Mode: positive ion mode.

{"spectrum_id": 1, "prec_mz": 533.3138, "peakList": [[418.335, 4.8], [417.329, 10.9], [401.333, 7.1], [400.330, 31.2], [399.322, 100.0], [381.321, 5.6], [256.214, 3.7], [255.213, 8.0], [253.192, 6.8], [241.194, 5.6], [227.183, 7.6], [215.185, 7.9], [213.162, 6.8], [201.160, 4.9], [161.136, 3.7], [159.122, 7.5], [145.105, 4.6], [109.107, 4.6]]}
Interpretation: Ion formula C27H49O8S+; adduct and structure open. Much of the strong signal is not assigned to this ion. Retention time: 288 s.

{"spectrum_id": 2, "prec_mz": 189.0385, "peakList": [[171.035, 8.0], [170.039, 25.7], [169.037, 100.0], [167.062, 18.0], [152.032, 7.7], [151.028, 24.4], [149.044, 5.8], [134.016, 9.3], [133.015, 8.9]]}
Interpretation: Tentative composition C6H6N4NaO2+. Another ion of the same compound would help confirm this. Much of the strong signal is not assigned to this ion. Retention time: 188 s.

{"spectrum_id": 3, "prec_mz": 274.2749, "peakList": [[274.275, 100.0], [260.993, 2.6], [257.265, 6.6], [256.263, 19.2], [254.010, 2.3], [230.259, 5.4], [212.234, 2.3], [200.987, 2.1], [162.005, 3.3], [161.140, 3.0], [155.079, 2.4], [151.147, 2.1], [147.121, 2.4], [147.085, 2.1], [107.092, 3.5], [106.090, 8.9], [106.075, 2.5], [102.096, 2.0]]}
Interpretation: Ion formula C16H36NO2+; adduct and structure open. This scan alone may not settle the call. Retention time: 285 s.

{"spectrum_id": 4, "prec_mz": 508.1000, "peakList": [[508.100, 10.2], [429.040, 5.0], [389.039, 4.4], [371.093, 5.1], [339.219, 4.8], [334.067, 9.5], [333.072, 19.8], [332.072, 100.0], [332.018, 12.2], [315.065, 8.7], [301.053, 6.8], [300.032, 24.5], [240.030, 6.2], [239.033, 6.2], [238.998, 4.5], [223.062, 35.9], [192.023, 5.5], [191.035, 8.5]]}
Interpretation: Tentative composition C21H22N3O10S+. Confidence 0.59. Retention time: 154 s.
Assigned peaks: 192.023: C8H6N3OS+; 300.032: C15H10NO4S+; 301.053: C16H13O4S+; 333.072: C15H13N2O7+; 334.067: C14H12N3O7+; 371.093: C20H19O5S+; 429.040: C19H13N2O8S+ (C2H9NO2 lost); 508.100: precursor

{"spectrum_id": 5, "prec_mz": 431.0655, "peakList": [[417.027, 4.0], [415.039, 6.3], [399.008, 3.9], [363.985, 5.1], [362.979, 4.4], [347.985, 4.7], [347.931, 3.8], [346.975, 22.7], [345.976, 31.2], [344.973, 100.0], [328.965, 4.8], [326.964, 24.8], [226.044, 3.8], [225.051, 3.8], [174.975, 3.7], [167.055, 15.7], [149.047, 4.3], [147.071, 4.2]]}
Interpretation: Reads as inorganic or metal-containing ion. Confidence 0.80. Retention time: 405 s.

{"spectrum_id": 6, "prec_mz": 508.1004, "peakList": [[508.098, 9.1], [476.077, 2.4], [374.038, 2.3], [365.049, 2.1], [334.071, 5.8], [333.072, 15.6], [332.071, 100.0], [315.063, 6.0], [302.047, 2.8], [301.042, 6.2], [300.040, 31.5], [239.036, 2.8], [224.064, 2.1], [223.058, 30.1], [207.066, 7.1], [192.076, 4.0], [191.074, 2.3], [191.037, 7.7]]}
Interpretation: Tentative composition C21H22N3O10S+. Confidence 0.59. Retention time: 158 s.
Assigned peaks: 191.037: C7H11O4S+; 192.076: C9H10N3O2+; 207.066: C11H11O4+; 223.058: C15H11S+; 508.098: precursor

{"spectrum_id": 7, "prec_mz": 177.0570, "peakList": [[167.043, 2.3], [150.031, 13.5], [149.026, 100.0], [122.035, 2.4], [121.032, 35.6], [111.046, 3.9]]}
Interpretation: Losses from the precursor: C2H4 to 149.026. Formula candidates: C7H13O3S+ 0.47. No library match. Retention time: 292 s.

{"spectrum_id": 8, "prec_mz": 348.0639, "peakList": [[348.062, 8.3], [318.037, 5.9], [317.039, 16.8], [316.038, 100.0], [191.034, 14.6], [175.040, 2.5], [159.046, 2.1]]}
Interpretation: [M+H]+ of C15H13N3O5S; best candidate, uncertain: COC(=O)Nc1nc2ccc(S(=O)(=O)c3ccc(O)cc3)cc2[nH]1. Likely class: Benzimidazoles. Confidence 0.65. Retention time: 208 s.
Assigned peaks: 191.034: C10H7O4+; 316.038: C14H10N3O4S+ (CH4O lost); 348.062: precursor
Possible structures for C15H13N3O5S [M+H]+ (probability): COC(=O)Nc1nc2ccc(S(=O)(=O)c3ccc(O)cc3)cc2[nH]1 65%; other 35%

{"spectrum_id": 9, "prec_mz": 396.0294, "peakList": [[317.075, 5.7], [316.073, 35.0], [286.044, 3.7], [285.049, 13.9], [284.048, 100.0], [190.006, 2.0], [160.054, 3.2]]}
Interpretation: Ion C15H14N3O6S2+, likely [M+H]+ of C15H13N3O6S2; structure open. Confidence 0.72. Retention time: 213 s.
Assigned peaks: 284.048: C14H10N3O2S+; 316.073: C15H14N3O3S+ (SO3 lost)

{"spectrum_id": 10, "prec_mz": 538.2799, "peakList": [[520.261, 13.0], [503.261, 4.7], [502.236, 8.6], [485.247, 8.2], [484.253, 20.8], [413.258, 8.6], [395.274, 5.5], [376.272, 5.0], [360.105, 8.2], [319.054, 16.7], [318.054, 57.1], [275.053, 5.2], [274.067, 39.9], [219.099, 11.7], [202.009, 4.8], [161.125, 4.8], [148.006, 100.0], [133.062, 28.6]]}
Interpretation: Ion formula C26H45NNaO7S+; adduct and structure open. Retention time: 228 s.

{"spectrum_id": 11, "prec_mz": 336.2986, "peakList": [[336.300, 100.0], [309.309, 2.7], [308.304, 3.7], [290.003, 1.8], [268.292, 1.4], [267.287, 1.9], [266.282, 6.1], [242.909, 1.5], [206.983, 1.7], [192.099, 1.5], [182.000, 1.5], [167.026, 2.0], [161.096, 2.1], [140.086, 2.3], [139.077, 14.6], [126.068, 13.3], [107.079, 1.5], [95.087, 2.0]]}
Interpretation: Tentative composition C20H38N3O+. This scan alone may not settle the call. Retention time: 370 s.

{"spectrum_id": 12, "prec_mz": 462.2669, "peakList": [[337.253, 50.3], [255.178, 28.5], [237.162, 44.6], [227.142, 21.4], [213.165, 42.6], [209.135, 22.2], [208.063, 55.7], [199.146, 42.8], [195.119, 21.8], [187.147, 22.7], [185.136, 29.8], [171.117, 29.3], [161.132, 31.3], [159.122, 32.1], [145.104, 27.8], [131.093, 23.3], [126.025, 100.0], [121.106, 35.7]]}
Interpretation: Tentative composition C26H40NO4S+. Confidence 0.54. Retention time: 225 s.
Assigned peaks: 145.104: C8H17S+; 161.132: C12H17+; 171.117: C13H15+; 185.136: C11H21S+; 187.147: C14H19+; 195.119: C12H19S+; 208.063: C7H14NO4S+; 209.135: C13H21S+; 213.165: C16H21+; 227.142: C16H19O+; 255.178: C15H27OS+; 337.253: C24H33O+

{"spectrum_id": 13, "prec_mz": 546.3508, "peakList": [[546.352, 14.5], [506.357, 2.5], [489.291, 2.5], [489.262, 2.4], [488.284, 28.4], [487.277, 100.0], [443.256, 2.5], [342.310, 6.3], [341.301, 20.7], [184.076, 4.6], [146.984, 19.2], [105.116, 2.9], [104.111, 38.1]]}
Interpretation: A weak lead: LPC 18:0, C26H54NO7P, [M+Na]+. Confidence 0.53. Retention time: 385 s.
Assigned peaks: 146.984: C4H4O4P+; 184.076: C12H10NO+; 487.277: C23H45NaO7P+ (C3H9N lost); 546.352: precursor

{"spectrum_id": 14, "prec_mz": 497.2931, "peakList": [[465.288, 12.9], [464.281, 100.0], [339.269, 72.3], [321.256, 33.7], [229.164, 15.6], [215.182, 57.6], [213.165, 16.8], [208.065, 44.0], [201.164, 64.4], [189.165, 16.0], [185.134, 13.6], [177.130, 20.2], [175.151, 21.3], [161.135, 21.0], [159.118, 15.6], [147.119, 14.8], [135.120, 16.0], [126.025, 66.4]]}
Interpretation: Ion formula C27H45O6S+; adduct and structure open. This scan alone may not settle the call. Retention time: 290 s.

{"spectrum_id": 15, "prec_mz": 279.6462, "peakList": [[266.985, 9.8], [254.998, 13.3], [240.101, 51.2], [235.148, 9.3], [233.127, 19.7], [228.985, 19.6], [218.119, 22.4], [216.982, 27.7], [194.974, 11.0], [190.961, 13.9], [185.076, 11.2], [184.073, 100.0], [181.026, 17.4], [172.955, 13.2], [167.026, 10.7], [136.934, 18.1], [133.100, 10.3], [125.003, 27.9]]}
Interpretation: Formula: undetermined. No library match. Retention time: 340 s.

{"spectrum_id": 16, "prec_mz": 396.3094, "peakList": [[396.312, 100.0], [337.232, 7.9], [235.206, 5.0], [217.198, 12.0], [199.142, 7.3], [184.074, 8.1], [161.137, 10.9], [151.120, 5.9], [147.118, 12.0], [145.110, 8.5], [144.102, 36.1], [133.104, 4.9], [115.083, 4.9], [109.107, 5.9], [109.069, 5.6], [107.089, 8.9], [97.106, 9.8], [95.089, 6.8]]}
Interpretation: Tentative composition C23H42NO4+. Retention time: 323 s.

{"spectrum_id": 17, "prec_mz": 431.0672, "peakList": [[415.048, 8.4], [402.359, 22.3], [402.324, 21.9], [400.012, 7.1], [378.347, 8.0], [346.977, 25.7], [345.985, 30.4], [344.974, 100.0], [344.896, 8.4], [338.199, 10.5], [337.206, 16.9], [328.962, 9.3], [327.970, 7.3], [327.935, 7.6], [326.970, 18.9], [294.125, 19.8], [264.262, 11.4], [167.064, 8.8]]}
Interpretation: Reads as inorganic or metal-containing ion. This scan alone may not settle the call. Confidence 0.78. Retention time: 412 s.

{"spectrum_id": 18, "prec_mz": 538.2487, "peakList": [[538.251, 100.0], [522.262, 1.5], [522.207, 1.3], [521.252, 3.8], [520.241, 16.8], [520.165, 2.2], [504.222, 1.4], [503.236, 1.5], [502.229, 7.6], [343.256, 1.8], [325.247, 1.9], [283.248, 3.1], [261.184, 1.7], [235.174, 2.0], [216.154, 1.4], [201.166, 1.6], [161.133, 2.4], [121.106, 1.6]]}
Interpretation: Losses from the precursor: 2 H2O to 502.229. Fragments with one fitting formula: 161.133 C12H17+. Formula: undetermined. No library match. Retention time: 277 s.

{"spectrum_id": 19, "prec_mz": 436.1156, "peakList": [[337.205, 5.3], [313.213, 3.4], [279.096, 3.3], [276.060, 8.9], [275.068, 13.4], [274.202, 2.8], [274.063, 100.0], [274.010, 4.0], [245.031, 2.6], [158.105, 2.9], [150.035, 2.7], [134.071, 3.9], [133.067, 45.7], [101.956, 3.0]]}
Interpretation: Losses from the precursor: C6H10O5 to 274.063. Formula candidates: C19H22N3O7S+ 0.19. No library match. Retention time: 160 s.

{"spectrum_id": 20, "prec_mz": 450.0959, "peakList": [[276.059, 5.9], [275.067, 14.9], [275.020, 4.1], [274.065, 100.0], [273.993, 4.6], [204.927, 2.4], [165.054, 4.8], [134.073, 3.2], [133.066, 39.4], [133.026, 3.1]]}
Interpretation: Losses from the precursor: C6H8O6 to 274.065. Formula candidates: C19H20N3O8S+ 0.51. The first would be C19H19N3O8S as [M+H]+. Under C19H20N3O8S+: assigned ions: 276.059 C16H10N3S+, 274.065 C13H12N3O2S+, 165.054 C9H9O3+. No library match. Retention time: 160 s.

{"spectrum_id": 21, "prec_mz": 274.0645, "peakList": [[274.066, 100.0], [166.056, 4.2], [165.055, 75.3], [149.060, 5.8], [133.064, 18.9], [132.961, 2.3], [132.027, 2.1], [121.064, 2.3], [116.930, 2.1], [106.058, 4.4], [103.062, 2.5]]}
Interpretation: Formula: undetermined. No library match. Retention time: 179 s.

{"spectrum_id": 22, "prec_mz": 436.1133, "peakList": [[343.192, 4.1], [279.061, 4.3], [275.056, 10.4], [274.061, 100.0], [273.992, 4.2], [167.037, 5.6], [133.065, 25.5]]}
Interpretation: Losses from the precursor: C6H10O5 to 274.061. Formula candidates: C23H22N3O2S2+ 0.26; C17H23N3NaO7S+ 0.08. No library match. Retention time: 158 s.

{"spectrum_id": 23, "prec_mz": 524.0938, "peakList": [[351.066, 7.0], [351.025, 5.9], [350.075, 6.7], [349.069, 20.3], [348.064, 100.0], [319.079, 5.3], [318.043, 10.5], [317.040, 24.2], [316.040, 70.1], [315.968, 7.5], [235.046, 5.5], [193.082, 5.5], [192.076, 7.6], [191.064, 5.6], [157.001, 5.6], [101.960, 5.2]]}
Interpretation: Losses from the precursor: C6H8O6 to 348.064. Formula candidates: C27H19NNaO9+ 0.19. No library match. Retention time: 175 s.

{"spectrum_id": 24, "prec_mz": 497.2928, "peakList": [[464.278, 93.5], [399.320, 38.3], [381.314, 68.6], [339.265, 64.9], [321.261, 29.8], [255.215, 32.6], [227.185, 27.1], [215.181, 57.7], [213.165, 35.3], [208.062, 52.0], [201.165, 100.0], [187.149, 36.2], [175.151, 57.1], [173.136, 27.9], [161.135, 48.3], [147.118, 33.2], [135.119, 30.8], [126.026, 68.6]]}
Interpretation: Ion formula C27H45O6S+; adduct and structure open. This scan alone may not settle the call. Retention time: 297 s.

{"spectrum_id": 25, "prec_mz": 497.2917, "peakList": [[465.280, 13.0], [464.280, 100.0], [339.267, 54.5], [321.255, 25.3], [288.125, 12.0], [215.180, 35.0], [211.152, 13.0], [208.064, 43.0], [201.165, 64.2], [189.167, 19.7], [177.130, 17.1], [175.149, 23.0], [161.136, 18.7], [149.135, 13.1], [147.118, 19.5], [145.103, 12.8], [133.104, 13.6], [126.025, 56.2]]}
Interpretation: Ion formula C27H45O6S+; adduct and structure open. This scan alone may not settle the call. Retention time: 289 s.

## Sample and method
Source given for the study: animalia
Instrument: maXis
Preparation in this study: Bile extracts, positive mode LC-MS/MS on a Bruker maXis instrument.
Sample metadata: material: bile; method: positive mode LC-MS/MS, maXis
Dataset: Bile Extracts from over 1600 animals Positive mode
Keywords: Bile Acids, Animals, Bile Salts
